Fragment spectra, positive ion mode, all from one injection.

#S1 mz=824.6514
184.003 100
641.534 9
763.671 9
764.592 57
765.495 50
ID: Ion C48H91NO7P+, likely [M+H]+ of C48H90NO7P; structure open. A better scan would help confirm this. Confidence 0.86. Observed at 1346 s.
Annotated peaks: 764.592: C45H83NO6P+

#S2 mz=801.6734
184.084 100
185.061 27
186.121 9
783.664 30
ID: Likely the lipid SM 41:2;O2 (C46H91N2O6P, [M+H]+). The selected precursor is its M+2 isotope peak. Confidence 0.75. Observed at 1346 s.

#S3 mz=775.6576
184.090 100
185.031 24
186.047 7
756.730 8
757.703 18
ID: Tentative composition C44H90N2O6P+. The selected precursor is its M+2 isotope peak. Observed at 1349 s.

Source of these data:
Species: Homo sapiens
This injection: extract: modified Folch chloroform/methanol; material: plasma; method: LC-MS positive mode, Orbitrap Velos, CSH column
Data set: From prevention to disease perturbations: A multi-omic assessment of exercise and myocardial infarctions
